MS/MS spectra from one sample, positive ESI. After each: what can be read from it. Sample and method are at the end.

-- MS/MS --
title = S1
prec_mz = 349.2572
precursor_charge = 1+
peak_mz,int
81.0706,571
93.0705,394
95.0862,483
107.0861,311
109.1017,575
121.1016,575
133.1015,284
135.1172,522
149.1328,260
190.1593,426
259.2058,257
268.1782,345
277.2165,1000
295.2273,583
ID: By mass alone: 135.1172 C10H15+, 133.1015 C10H13+, 121.1016 C9H13+, 109.1017 C8H13+, 107.0861 C8H11+, 95.0862 C7H11+, 93.0705 C7H9+, 81.0706 C6H9+. No formula scored well. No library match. Eluted at 5.5 min.

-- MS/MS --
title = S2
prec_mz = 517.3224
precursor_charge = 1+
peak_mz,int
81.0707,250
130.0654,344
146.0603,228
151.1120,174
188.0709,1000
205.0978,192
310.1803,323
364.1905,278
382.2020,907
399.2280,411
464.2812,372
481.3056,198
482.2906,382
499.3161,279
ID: By mass alone: 151.1120 C10H15O+, 130.0654 C9H8N+, 81.0707 C6H9+. No formula scored well. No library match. Eluted at 6.8 min.

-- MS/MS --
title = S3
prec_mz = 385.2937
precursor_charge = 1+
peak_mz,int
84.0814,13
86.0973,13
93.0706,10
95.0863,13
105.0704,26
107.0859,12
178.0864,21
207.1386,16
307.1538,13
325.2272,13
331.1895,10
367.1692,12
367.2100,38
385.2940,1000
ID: By mass alone: 107.0859 C8H11+, 105.0704 C8H9+, 95.0863 C7H11+, 93.0706 C7H9+, 86.0973 C5H12N+, 84.0814 C5H10N+. No formula scored well. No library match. Eluted at 5.7 min.

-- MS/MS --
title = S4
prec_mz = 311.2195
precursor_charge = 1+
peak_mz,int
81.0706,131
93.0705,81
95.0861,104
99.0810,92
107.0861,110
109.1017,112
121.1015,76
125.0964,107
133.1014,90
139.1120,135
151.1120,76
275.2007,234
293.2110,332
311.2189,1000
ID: Likely formula C16H32O4 ([M+Na]+, ion C16H32NaO4+). Another ion of the same compound would help confirm this. Eluted at 6.7 min.

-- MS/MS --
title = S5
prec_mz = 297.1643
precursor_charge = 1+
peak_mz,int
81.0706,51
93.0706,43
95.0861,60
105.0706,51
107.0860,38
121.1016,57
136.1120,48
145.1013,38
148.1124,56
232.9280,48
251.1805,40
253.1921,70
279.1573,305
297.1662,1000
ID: By mass alone: 148.1124 C10H14N+, 136.1120 C9H14N+, 121.1016 C9H13+, 107.0860 C8H11+, 105.0706 C8H9+, 95.0861 C7H11+, 93.0706 C7H9+, 81.0706 C6H9+. No formula scored well. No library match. Eluted at 5.4 min.

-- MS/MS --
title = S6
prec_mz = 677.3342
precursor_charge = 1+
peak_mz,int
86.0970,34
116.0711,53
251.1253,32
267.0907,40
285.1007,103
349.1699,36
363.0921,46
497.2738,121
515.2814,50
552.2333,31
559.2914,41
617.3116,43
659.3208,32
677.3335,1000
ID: Losses from the precursor: C6H10O5 to 515.2814. By mass alone: 116.0711 C5H10NO2+, 86.0970 C5H12N+. No formula scored well. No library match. Eluted at 5.8 min.

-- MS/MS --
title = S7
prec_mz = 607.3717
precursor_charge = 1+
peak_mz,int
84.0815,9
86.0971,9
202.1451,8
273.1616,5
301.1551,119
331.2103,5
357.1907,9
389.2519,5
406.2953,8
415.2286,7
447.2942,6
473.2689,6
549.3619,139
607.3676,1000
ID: By mass alone: 86.0971 C5H12N+, 84.0815 C5H10N+. No formula scored well. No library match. Eluted at 6.8 min.

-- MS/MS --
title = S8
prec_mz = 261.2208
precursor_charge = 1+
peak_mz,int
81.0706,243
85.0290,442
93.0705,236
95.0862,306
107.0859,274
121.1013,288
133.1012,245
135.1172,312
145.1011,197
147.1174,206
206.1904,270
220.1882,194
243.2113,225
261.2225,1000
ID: Losses from the precursor: H2O to 243.2113. By mass alone: 147.1174 C11H15+, 135.1172 C10H15+, 133.1012 C10H13+, 121.1013 C9H13+, 107.0859 C8H11+, 95.0862 C7H11+, 93.0705 C7H9+, 81.0706 C6H9+. No formula scored well. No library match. Eluted at 6.4 min.

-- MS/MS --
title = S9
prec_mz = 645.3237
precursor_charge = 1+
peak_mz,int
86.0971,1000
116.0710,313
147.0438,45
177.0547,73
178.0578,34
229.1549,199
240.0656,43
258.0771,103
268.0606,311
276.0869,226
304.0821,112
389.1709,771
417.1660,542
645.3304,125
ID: By mass alone: 116.0710 C5H10NO2+, 86.0971 C5H12N+. No formula scored well. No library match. Eluted at 6.8 min.

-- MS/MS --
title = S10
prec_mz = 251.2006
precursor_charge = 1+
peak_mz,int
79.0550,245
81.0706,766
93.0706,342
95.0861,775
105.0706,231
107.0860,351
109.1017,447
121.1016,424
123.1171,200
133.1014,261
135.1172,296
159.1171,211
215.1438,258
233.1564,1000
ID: Composition C16H27O2+; not identified further. Eluted at 5.5 min.

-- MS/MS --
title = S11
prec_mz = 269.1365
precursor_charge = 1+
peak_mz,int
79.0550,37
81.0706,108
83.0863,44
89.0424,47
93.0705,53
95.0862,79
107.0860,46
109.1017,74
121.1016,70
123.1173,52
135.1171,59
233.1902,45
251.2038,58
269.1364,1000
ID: Tentative composition C12H22NaO5+. Eluted at 5.7 min.

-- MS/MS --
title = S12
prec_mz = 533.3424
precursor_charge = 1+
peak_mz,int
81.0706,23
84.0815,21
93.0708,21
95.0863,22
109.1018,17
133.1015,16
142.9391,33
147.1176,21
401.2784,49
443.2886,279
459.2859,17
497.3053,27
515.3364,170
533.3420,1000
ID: By mass alone: 147.1176 C11H15+, 133.1015 C10H13+, 109.1018 C8H13+, 95.0863 C7H11+, 93.0708 C7H9+, 84.0815 C5H10N+, 81.0706 C6H9+. No formula scored well. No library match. Eluted at 6.5 min.

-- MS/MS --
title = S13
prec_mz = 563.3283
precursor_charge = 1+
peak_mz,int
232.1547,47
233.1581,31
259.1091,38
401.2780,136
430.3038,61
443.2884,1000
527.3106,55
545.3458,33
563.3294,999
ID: Likely formula C28H48N2O8 ([M+Na]+, ion C28H48N2NaO8+). Eluted at 6.5 min.

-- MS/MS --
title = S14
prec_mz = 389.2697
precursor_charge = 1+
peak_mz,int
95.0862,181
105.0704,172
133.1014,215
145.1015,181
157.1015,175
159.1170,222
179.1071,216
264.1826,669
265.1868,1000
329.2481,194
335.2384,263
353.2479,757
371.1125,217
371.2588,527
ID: Losses from the precursor: H2O to 371.2588, 2 H2O to 353.2479, 3 H2O to 335.2384, C2H4O2 to 329.2481. Tentative composition C24H37O4+. Class: Steroids and steroid derivatives. Eluted at 5.4 min.

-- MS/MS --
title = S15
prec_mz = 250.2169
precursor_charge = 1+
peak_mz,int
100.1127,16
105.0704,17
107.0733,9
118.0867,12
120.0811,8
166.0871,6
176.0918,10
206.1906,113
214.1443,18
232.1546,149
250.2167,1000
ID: By mass alone: 120.0811 C8H10N+, 105.0704 C8H9+, 100.1127 C6H14N+. No formula scored well. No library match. Eluted at 5.8 min.

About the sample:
Species: Mus musculus
Acquired on: Q Exactive
Study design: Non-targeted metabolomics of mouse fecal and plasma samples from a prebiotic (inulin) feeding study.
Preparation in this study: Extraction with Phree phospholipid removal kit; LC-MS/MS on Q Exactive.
Material: feces
Extract: Phree phospholipid removal kit
Treatment: inulin prebiotic
Study: Plasma and Fecal Samples
Tags: metabolomics, plasma
Accession: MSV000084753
